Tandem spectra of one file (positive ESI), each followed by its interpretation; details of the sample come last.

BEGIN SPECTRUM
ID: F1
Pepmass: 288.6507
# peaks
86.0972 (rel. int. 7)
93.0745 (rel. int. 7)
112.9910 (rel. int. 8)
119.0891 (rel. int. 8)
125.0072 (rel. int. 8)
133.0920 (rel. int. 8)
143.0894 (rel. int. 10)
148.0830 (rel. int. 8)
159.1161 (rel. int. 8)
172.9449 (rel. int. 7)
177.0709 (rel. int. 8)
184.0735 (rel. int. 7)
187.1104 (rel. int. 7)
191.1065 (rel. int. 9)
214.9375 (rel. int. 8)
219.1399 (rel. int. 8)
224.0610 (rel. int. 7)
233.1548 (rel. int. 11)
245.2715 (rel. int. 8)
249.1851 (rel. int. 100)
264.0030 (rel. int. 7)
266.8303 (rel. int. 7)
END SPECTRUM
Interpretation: Low-mass fragments fit 86.0972 C5H12N+. Retention 6.6 min.

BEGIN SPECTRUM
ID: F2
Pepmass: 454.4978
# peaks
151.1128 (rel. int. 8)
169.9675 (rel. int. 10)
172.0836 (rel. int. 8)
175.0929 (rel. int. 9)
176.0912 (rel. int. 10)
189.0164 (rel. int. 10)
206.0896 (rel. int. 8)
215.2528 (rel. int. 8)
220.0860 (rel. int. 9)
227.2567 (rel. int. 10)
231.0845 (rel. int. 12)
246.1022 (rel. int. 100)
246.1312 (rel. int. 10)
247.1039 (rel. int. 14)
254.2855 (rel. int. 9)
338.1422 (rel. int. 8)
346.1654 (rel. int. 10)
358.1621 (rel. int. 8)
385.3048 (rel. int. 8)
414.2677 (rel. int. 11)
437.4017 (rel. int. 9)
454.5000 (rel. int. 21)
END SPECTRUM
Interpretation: Tentative composition C30H64NO+. Retention 9.6 min.

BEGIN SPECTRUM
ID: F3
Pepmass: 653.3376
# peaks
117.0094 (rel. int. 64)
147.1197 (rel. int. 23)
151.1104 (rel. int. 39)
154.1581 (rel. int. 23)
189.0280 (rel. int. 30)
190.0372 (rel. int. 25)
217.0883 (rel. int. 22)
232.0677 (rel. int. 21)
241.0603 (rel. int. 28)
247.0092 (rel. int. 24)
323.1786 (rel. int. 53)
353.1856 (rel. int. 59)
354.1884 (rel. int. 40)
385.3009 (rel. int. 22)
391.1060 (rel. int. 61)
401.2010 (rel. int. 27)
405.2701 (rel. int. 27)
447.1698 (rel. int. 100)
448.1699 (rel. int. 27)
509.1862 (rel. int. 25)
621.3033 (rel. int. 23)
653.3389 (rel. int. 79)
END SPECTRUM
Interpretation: Low-mass fragments fit 154.1581 C10H20N+. Retention 9.7 min.

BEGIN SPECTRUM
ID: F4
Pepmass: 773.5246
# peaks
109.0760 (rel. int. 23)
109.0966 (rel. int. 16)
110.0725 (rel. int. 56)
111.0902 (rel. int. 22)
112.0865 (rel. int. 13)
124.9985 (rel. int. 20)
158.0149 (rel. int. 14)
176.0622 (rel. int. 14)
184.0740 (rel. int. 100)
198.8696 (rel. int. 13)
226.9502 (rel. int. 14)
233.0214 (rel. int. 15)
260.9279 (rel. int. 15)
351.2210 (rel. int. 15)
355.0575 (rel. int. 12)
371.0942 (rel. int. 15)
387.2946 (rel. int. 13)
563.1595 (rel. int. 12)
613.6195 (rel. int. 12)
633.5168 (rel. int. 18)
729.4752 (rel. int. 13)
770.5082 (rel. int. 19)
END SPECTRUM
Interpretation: Low-mass fragments fit 112.0865 C5H10N3+, 109.0760 C6H9N2+. Retention 12.8 min.

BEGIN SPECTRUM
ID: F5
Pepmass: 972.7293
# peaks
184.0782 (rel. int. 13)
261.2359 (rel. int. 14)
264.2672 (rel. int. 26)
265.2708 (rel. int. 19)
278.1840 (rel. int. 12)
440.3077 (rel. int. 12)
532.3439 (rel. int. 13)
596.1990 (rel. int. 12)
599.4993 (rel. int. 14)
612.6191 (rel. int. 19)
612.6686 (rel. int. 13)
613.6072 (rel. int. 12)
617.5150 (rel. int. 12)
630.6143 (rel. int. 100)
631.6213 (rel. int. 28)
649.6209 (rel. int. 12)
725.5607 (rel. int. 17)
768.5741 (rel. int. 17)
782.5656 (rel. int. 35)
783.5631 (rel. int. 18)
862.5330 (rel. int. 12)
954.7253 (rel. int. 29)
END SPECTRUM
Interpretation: Likely the lipid Hex2Cer 42:2;O2 (C54H101NO13, [M+H]+). Retention 9.0 min.
Peak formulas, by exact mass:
- m/z 954.7253 C54H100NO12+ loss of H2O
- m/z 783.5631 C44H79O11+
- m/z 782.5656 C40H80NO13+
- m/z 768.5741 C44H80O10+•
- m/z 725.5607 C42H77O9+
- m/z 630.6143 C42H80NO2+
- m/z 617.5150 C39H69O5+
- m/z 612.6191 C43H80O+•
- m/z 440.3077 C32H40O+•
- m/z 264.2672 C18H34N+

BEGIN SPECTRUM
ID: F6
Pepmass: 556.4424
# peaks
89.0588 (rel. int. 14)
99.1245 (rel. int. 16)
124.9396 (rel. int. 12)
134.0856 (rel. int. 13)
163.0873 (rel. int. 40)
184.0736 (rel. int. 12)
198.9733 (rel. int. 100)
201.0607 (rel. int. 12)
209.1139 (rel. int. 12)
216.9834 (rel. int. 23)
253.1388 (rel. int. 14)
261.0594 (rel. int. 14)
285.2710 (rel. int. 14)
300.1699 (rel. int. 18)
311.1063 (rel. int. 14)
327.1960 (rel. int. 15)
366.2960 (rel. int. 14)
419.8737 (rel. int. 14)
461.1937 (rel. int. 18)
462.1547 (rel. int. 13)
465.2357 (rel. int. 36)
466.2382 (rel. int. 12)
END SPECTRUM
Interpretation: Tentative composition C28H62NO9+. Some main peaks are unassigned, so the spectrum may be mixed. Retention 7.6 min.

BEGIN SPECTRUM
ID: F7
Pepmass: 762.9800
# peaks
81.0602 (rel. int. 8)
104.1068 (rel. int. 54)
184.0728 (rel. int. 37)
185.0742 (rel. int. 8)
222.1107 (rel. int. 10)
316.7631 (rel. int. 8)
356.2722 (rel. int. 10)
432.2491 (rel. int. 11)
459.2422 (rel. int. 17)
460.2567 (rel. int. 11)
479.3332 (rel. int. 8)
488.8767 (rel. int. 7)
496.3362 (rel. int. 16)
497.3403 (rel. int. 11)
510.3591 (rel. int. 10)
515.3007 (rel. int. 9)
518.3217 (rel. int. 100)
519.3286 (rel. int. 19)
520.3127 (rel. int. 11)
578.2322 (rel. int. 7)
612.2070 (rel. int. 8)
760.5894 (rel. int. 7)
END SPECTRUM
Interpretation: Low-mass fragments fit 104.1068 C5H14NO+. Often a marker: 104.1068 (choline); isomers are possible. Retention 6.8 min.

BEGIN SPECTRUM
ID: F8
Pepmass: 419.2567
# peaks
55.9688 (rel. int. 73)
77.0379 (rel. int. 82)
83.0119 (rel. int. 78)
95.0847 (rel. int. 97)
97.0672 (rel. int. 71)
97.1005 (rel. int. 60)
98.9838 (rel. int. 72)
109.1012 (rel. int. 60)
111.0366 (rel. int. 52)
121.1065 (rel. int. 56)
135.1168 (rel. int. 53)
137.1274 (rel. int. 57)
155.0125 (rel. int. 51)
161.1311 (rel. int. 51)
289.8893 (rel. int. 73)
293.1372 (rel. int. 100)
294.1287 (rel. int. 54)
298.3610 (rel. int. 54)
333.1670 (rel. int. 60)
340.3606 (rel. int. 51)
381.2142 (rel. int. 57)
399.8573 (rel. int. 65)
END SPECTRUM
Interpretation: Tentative composition C21H40O6P+. Retention 7.4 min.

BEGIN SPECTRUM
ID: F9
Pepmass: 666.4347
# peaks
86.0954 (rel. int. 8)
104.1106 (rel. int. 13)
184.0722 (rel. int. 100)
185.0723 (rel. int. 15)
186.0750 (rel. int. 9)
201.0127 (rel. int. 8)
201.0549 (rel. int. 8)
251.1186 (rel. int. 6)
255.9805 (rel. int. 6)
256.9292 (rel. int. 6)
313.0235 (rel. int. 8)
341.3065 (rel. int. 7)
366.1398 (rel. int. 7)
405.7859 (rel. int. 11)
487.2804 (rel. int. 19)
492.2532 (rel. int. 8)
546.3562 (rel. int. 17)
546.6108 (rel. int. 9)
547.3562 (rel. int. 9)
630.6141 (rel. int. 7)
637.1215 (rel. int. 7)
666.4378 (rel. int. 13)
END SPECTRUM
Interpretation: Likely formula C33H64NO10P ([M+H]+, ion C33H65NO10P+). Class: Glycerophospholipids. Retention 7.4 min.
Peak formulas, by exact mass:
- m/z 666.4378 C33H65NO10P+ precursor
- m/z 547.3562 C32H52O5P+
- m/z 546.3562 C28H53NO7P+
- m/z 341.3065 C21H41O3+
- m/z 201.0549 C12H9O3+
- m/z 86.0954 C5H12N+

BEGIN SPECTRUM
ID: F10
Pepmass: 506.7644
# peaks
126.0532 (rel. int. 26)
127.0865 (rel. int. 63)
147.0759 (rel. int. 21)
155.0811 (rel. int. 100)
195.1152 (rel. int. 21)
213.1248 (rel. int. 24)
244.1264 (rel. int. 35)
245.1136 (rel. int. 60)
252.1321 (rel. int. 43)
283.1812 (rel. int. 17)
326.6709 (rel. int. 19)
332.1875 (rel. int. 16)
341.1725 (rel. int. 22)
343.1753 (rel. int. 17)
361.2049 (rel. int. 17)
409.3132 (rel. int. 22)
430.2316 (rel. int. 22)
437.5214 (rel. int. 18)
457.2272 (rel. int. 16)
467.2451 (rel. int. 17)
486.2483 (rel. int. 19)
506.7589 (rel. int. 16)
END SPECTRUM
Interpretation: Low-mass fragments fit 147.0759 C5H11N2O3+. Retention 2.7 min.

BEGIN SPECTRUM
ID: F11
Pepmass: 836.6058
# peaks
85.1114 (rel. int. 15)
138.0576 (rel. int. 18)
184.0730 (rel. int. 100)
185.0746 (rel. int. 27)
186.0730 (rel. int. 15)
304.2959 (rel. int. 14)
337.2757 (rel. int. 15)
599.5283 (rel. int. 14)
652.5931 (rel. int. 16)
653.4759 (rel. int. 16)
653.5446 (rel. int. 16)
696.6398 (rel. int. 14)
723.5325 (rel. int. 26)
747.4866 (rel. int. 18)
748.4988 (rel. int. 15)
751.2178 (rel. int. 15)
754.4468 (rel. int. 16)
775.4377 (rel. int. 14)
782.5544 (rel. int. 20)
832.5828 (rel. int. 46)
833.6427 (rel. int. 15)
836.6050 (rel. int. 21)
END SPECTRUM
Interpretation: Tentative composition C48H85NO8P+. The selected precursor is its M+2 isotope peak. Retention 8.8 min.

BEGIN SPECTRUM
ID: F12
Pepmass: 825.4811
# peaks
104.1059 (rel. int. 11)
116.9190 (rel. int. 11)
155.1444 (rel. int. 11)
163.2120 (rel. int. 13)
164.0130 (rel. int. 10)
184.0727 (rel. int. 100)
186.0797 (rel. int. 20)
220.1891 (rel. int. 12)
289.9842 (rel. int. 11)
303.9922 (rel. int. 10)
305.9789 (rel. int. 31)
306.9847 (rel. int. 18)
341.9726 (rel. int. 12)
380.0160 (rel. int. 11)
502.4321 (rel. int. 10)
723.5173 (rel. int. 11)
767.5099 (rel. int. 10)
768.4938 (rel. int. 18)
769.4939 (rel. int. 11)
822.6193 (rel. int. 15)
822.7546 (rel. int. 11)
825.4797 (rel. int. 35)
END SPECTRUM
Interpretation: Low-mass fragments fit 104.1059 C5H14NO+. Retention 10.0 min.

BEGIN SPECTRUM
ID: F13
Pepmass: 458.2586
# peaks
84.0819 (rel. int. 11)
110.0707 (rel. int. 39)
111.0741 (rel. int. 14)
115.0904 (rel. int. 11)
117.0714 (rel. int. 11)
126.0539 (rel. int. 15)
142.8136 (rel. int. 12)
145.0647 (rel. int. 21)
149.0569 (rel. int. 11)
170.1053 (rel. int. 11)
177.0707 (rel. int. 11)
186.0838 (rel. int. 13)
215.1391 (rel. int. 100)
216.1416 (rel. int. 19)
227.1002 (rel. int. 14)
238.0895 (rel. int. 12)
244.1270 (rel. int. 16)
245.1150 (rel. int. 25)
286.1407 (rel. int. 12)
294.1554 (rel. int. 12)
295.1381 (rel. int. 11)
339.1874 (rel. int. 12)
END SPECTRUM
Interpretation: Low-mass fragments fit 110.0707 C5H8N3+. Often a marker: 110.0707 (histidine immonium); isomers are possible. Retention 3.0 min.

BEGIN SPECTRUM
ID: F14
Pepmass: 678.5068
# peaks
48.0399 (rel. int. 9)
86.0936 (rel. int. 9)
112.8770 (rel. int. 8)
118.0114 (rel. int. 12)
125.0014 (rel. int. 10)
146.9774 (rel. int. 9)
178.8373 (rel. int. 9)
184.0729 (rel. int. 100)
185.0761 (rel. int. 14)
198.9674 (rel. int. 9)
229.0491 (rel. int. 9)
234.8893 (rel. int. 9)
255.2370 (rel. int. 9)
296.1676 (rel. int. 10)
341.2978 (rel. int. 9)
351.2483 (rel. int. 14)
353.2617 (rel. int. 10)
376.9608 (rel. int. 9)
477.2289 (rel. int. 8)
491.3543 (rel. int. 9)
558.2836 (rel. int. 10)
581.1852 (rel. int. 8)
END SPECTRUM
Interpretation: Likely the lipid PC 28:0 (C36H72NO8P, [M+H]+). Retention 7.8 min.

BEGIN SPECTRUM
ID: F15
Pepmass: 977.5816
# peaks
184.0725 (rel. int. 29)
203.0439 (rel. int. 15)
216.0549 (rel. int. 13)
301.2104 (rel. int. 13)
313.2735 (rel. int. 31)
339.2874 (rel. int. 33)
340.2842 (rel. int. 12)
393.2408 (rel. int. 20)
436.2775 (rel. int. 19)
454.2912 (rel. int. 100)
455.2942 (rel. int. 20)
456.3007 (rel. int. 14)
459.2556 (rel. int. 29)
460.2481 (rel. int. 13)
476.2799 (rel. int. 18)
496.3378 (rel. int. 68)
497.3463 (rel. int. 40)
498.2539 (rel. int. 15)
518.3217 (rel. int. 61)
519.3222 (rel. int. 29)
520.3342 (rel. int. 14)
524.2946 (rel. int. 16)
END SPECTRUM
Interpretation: No confident match or formula. Retention 6.7 min.

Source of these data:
Organism: Homo sapiens
Mass spectrometer: maXis
Run details: material: sputum; method: C18 reversed-phase, positive ESI, maXis qTOF
Data set: Cross Sectional CF Sputum Samples
